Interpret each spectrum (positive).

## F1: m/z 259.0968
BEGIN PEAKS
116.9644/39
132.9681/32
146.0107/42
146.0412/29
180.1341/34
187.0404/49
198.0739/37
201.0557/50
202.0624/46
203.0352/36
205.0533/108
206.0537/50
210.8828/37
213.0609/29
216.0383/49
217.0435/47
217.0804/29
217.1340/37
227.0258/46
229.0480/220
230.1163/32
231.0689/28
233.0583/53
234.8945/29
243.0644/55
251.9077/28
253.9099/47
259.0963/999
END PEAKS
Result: Ion formula probably C15H15O4+. Observed at 12.6 min.

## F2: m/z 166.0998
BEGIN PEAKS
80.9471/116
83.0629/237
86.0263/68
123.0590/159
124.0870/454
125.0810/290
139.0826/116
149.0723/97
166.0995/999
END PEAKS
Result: Losses from the precursor: NH3 to 149.0723. No confident formula. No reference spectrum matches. Observed at 12.6 min.

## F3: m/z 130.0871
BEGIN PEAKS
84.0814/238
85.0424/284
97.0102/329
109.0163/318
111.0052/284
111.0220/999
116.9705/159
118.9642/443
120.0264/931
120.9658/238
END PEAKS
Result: Ion formula probably C6H12NO2+. This scan alone may not settle the call. Some main peaks are unassigned, so the spectrum may be mixed. Observed at 12.7 min.

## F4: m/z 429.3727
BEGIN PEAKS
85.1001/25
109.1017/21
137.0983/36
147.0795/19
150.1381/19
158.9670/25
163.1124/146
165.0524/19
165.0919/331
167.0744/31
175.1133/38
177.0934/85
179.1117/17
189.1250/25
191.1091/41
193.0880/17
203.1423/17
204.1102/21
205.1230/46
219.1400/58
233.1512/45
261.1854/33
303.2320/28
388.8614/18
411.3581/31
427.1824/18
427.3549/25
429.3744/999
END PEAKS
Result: Ion formula C29H49O2+; adduct and structure open. This scan alone may not settle the call. Observed at 12.7 min.
Peak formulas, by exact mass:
m/z 109.1017 C8H13+
m/z 163.1124 C11H15O+
m/z 165.0919 C10H13O2+
m/z 175.1133 C12H15O+
m/z 205.1230 C13H17O2+
m/z 261.1854 C17H25O2+
m/z 303.2320 C20H31O2+
m/z 429.3744 precursor

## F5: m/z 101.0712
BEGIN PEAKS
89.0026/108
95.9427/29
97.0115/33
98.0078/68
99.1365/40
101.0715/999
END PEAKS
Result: Ion formula probably C4H9N2O+. Observed at 12.8 min.

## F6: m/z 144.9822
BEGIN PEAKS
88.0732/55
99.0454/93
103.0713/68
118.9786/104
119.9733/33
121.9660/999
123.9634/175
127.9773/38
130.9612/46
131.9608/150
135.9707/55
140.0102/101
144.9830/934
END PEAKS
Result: Likely inorganic or metal-containing ion. Observed at 12.8 min.

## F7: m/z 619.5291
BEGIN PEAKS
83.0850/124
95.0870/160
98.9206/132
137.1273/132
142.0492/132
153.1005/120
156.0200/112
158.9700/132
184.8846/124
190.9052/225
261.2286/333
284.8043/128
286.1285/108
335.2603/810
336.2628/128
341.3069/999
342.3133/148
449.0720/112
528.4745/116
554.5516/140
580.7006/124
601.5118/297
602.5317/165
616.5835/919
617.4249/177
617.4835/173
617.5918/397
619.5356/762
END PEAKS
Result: No confident formula. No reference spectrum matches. Observed at 12.9 min.

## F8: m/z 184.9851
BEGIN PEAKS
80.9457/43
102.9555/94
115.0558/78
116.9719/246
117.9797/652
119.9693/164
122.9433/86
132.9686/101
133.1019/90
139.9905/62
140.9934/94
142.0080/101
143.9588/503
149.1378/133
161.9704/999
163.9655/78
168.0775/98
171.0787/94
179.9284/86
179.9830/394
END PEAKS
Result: Likely inorganic or metal-containing ion. Observed at 12.9 min.

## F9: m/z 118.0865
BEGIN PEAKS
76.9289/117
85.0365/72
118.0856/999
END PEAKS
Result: Ion formula probably C5H12NO2+. This scan alone may not settle the call. Observed at 13.0 min.

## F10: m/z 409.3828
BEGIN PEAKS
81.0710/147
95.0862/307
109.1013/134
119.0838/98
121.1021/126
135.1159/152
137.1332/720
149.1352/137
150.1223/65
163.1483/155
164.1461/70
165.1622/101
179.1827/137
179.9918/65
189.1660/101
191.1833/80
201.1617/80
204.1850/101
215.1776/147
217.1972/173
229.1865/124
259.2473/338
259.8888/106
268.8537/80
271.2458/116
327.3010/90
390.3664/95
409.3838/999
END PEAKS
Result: Ion formula probably C30H49+. Observed at 13.0 min.

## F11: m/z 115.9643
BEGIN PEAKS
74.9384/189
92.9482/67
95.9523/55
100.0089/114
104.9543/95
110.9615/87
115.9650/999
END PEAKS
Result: Likely inorganic or metal-containing ion. This scan alone may not settle the call. Observed at 13.0 min.

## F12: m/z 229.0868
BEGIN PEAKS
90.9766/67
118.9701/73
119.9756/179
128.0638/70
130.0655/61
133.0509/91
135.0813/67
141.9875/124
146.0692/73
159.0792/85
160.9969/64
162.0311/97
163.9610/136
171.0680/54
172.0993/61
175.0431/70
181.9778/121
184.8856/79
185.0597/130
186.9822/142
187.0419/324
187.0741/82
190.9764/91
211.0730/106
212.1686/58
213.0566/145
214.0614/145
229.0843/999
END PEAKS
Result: Fragments with one fitting formula: 135.0813 C9H11O+. No confident formula. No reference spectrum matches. Observed at 13.0 min.

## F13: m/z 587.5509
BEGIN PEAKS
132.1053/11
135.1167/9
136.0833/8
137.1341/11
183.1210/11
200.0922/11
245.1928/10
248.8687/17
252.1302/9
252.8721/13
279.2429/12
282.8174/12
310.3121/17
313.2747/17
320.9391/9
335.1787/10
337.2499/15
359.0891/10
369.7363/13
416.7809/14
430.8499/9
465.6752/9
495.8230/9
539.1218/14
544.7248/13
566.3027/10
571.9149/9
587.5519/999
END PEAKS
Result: Ion formula C36H72N2NaO2+; adduct and structure open. This ion alone may not settle the call. Observed at 13.1 min.

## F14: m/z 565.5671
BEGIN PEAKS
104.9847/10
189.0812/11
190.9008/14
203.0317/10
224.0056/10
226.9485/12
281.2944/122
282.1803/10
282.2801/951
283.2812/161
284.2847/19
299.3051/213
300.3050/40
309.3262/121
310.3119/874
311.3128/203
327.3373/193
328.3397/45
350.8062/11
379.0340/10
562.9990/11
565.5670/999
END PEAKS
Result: [M+H]+ of C36H72N2O2; probably N-[2-(hexadecanoylamino)ethyl]octadecanamide, CCCCCCCCCCCCCCCCCC(=O)NCCNC(=O)CCCCCCCCCCCCCCC or a near isomer. This scan alone may not settle the call. Observed at 13.1 min.
Peak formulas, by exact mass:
m/z 282.2801 C18H36NO+
m/z 309.3262 C20H41N2+
m/z 310.3119 C20H40NO+
m/z 327.3373 C20H43N2O+
m/z 565.5670 precursor
Structure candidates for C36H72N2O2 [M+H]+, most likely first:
0.74 N-[2-(hexadecanoylamino)ethyl]octadecanamide, CCCCCCCCCCCCCCCCCC(=O)NCCNC(=O)CCCCCCCCCCCCCCC
0.26 not listed

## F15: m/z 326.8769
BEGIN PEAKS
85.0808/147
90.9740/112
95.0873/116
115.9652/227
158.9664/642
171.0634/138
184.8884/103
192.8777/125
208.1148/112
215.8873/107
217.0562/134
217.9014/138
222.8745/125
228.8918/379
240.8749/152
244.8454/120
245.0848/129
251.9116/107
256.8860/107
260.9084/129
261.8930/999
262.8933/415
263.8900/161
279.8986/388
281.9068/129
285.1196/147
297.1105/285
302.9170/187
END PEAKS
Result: Likely inorganic or metal-containing ion. Observed at 13.1 min.

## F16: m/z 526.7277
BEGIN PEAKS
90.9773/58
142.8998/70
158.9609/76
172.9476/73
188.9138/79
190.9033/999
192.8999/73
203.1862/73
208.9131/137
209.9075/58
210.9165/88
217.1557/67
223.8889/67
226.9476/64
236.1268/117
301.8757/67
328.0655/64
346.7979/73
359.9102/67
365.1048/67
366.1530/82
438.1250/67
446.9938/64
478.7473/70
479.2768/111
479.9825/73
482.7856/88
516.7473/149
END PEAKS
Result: Likely inorganic or metal-containing ion. Observed at 13.2 min.

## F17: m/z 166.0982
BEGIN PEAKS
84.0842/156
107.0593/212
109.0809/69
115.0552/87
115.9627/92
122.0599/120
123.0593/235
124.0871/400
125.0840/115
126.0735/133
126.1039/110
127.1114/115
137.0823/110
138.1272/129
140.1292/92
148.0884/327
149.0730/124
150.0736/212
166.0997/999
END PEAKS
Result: Losses from the precursor: H2O to 148.0884, C2H2O to 124.0871. Fragments with one fitting formula: 124.0871 C6H10N3+. No confident formula. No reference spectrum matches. Observed at 13.2 min.

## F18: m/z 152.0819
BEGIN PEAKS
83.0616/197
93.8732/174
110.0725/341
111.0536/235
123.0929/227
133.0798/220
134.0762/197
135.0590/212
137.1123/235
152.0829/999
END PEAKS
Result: Ion formula probably C7H10N3O+. Observed at 13.3 min.

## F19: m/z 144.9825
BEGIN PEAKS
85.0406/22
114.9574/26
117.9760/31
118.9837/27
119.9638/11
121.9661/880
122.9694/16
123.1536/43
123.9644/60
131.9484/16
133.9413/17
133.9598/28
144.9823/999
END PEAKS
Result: Likely inorganic or metal-containing ion. Observed at 13.3 min.

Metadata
Organism: Citrus sinensis
Instrument: maXis 4G
Preparation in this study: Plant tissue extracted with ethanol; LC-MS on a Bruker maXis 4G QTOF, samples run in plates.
Genotype: rootstock: Cleopatra Mandarin
Material: Budwood
Strain: Temple
Hlb disease rating: 4
Study: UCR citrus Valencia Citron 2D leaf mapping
